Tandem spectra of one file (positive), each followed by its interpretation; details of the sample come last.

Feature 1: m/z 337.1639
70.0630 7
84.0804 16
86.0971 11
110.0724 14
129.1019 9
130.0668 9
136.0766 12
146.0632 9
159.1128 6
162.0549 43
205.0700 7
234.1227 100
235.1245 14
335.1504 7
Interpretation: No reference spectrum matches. No confident formula. By mass alone: 86.0971 C5H12N+, 84.0804 C5H10N+. Elutes at 2.7 min.

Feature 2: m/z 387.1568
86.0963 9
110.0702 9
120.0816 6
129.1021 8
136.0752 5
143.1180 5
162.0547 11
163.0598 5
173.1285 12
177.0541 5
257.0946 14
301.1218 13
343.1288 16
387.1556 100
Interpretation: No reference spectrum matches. Candidate ion formulas, none certain: C20H24ClN4O2+ 0.71. Top candidate: [M+H]+ of C20H23ClN4O2. If C20H24ClN4O2+: peaks explained: 343.1288 C18H20ClN4O+, 177.0541 C5H10ClN4O+, 173.1285 C8H17N2O2+, 162.0547 C9H8NO2+, 143.1180 C7H15N2O+, 136.0752 C8H10NO+, 129.1021 C6H13N2O+, 120.0816 C8H10N+, 110.0702 C5H8N3+, 86.0963 C5H12N+. Elutes at 3.0 min.

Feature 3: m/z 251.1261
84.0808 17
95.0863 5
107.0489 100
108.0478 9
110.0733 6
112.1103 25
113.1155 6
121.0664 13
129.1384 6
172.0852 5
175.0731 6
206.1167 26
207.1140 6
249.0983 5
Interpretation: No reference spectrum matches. No confident formula. By mass alone: 129.1384 C7H17N2+, 95.0863 C7H11+, 84.0808 C5H10N+. Elutes at 3.0 min.

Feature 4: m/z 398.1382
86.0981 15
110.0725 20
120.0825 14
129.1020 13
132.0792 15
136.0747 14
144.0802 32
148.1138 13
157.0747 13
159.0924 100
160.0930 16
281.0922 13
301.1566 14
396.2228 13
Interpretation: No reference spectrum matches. No confident formula. By mass alone: 144.0802 C10H10N+. Elutes at 3.4 min.

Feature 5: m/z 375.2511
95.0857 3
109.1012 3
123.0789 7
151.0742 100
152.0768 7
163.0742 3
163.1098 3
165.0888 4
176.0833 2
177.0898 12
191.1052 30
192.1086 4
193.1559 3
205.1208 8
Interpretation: [M+H]+ of C23H34O4; best candidate, uncertain: CC(=CCCC1(C)CCc2cc(O)c(C)c(C)c2O1)CCCC(C)C(=O)O. Elutes at 6.7 min.
Ranked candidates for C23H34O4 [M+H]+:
0.60 CC(=CCCC1(C)CCc2cc(O)c(C)c(C)c2O1)CCCC(C)C(=O)O
0.40 not listed
Peak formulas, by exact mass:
205.1208 = C13H17O2+ (C10H18O2 lost)
191.1052 = C12H15O2+ (C11H20O2 lost)
177.0898 = C11H13O2+ (C12H22O2 lost)
151.0742 = C9H11O2+
123.0789 = C8H11O+

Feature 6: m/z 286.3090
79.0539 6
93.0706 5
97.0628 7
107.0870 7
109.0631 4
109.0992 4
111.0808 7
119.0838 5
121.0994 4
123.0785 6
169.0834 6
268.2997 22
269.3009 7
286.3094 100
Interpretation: The ion is C18H40NO+. This scan alone may not settle the call. Elutes at 6.9 min.

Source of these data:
Species: Mus musculus
MS platform: maXis
Preparation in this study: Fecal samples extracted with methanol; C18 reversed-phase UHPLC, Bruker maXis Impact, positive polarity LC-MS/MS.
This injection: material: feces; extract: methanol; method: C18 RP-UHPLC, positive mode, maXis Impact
Title: SEED Mouse Fecal
Repository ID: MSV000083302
